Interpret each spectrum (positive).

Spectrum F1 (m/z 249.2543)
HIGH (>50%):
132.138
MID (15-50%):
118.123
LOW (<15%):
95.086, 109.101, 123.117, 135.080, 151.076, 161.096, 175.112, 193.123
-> Low-mass fragments fit 132.138 C7H18NO+, 118.123 C6H16NO+. Observed at 26.1 min.

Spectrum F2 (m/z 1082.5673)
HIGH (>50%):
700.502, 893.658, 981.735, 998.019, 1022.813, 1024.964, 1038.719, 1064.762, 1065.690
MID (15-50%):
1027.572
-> Tentative composition C51H86NO23+. What was isolated is the M+2 isotope of that ion. Observed at 23.8 min.

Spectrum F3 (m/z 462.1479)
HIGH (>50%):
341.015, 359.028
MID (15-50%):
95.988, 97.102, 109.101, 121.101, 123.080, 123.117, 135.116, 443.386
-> Tentative composition C22H30ClNNaO4S+. Observed at 28.9 min.

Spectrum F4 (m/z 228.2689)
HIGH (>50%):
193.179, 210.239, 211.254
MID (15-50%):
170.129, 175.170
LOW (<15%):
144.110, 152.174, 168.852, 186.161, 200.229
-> Tentative composition C15H34N+. Much of the strong signal is not assigned to this ion. Observed at 23.0 min.

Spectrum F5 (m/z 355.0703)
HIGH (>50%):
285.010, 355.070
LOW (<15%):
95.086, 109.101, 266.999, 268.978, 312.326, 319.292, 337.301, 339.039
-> Reads as siloxane background ion. Observed at 21.3 min.

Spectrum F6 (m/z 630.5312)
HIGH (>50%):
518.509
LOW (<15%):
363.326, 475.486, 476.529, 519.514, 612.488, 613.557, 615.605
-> Ranked ion formulas (unconfirmed): C36H72NO7+ 0.57. Observed at 32.6 min.

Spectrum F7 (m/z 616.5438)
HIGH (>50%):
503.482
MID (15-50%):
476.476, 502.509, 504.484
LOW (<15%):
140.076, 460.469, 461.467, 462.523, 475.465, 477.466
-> Reads as inorganic or metal-containing ion. A better scan would help confirm this. Observed at 21.8 min.

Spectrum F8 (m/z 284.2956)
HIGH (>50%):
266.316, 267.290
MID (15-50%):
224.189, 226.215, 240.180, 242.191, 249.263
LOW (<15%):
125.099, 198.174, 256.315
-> Tentative composition C18H38NO+. Observed at 33.3 min.

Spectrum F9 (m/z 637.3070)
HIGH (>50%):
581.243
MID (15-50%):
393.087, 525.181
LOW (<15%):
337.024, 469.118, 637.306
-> Ranked ion formulas (unconfirmed): C29H49O15+ 0.57. The first would be C29H48O15 as [M+H]+. Under C29H49O15+: main product ions: 581.243 C25H41O15+, 525.181 C21H33O15+, 469.118 C17H25O15+, 393.087 C11H21O15+, 337.024 C7H13O15+. Losses from the precursor: C4H8 to 581.243. Observed at 24.0 min.

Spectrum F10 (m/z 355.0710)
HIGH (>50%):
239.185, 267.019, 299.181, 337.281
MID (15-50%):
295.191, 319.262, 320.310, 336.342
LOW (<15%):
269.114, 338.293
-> Reads as siloxane background ion. A better scan would help confirm this. Observed at 27.3 min.

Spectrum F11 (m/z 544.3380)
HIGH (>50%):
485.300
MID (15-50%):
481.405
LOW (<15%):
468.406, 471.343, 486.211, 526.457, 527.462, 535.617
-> C26H52NNaO7P+; most likely C26H52NO7P as [M+Na]+. No structure assigned. Likely class: Glycerophospholipids. A better scan would help confirm this. Observed at 20.2 min.

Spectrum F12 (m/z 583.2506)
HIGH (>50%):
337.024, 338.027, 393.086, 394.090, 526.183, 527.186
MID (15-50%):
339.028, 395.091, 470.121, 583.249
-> Losses from the precursor: C4H8 to 527.186. Observed at 23.5 min.

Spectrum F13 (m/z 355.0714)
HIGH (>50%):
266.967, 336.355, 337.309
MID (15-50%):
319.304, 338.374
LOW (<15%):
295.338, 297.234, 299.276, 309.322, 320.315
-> Reads as siloxane background ion. A better scan would help confirm this. Observed at 28.7 min.

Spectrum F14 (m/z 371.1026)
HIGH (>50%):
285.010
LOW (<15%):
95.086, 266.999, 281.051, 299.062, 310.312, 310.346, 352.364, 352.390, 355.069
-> Low-mass fragments fit 95.086 C7H11+. Observed at 30.8 min.

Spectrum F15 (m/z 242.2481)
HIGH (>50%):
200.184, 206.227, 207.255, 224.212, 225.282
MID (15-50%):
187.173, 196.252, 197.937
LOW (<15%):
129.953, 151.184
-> Tentative composition C15H32NO+. Much of the strong signal is not assigned to this ion. Observed at 21.4 min.

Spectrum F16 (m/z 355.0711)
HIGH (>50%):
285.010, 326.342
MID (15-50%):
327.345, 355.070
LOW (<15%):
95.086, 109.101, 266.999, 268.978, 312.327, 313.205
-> Reads as siloxane background ion. Observed at 26.0 min.

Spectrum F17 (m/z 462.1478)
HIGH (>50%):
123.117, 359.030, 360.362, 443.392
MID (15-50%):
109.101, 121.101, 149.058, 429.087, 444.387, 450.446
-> Tentative composition C22H30ClNNaO4S+. Observed at 33.0 min.

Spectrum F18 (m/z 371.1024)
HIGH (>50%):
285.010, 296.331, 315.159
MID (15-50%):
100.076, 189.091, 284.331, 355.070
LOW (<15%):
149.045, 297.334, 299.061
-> Unknown. Observed at 25.1 min.

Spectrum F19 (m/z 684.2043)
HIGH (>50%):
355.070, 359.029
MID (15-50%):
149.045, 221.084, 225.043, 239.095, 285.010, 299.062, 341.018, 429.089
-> Reads as siloxane background ion. Observed at 27.7 min.

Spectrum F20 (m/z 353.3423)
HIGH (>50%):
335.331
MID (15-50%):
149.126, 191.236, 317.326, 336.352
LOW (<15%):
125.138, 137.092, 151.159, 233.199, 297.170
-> Tentative composition C23H45O2+. Observed at 33.1 min.

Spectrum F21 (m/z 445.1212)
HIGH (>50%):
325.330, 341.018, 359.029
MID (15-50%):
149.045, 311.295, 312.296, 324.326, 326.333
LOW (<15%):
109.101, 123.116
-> Reads as siloxane background ion. A better scan would help confirm this. Observed at 24.6 min.

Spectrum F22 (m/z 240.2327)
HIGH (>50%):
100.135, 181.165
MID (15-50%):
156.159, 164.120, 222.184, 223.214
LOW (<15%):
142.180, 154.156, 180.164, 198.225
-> Tentative composition C15H30NO+. A better scan would help confirm this. Much of the strong signal is not assigned to this ion. Observed at 20.2 min.

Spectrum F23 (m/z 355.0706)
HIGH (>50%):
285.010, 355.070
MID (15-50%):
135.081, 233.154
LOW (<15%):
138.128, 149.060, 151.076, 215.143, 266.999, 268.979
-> Reads as siloxane background ion. Observed at 20.3 min.

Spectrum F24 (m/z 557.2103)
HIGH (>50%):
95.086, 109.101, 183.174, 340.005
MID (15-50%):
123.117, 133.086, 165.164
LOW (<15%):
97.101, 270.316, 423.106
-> Low-mass fragments fit 165.164 C12H21+, 123.117 C9H15+, 109.101 C8H13+, 97.101 C7H13+, 95.086 C7H11+. Observed at 31.7 min.

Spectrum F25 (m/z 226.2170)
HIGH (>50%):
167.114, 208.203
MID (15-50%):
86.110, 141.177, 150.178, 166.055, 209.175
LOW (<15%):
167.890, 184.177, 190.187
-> Tentative composition C14H28NO+. Much of the strong signal is not assigned to this ion. Observed at 27.6 min.

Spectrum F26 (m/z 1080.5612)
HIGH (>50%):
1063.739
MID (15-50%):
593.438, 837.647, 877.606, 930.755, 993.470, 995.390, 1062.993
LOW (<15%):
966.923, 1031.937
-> Tentative composition C51H86NO23+. Observed at 23.6 min.

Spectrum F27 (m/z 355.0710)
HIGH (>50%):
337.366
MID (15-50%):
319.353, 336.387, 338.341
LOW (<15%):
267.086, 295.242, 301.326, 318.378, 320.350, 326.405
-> Reads as siloxane background ion. A better scan would help confirm this. Observed at 24.3 min.

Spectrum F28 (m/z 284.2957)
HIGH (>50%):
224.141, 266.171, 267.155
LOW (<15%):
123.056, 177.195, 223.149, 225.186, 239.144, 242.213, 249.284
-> Tentative composition C18H38NO+. A better scan would help confirm this. Observed at 31.9 min.

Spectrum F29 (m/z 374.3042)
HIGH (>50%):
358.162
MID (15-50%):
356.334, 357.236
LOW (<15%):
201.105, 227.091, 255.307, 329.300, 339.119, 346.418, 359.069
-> The ion is C22H41NNaO2+. This ion alone may not settle the call. Observed at 21.5 min.

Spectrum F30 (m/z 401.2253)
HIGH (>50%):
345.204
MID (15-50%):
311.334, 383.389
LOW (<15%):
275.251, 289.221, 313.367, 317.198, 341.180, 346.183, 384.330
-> Tentative composition C23H33N2O2S+. Much of the strong signal is not assigned to this ion. Observed at 29.9 min.

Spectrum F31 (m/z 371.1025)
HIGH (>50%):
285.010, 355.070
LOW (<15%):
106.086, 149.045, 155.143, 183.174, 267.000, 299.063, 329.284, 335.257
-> Low-mass fragments fit 155.143 C10H19O+, 106.086 C4H12NO2+. Observed at 24.0 min.

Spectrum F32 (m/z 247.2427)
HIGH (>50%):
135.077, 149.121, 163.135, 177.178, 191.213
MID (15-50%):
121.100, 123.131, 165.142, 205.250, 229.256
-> The ion is C18H31+. A better scan would help confirm this. Much of the strong signal is not assigned to this ion. Observed at 25.0 min.

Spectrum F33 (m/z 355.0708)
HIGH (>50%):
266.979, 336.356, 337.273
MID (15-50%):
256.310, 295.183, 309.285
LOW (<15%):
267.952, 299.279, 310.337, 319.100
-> Reads as siloxane background ion. A better scan would help confirm this. Observed at 30.3 min.

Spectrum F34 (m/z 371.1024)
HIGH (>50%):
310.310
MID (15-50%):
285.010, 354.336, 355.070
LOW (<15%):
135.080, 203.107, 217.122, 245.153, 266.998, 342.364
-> Reads as siloxane background ion. Observed at 27.2 min.

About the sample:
Organism or sample type: Homo sapiens
MS platform: LTQ Orbitrap Velos
This injection: treatment: mock infection (control); time: 12 h; material: primary lung fibroblasts; method: lipidomics LC-MS/MS, HSST3 column, positive mode
Title: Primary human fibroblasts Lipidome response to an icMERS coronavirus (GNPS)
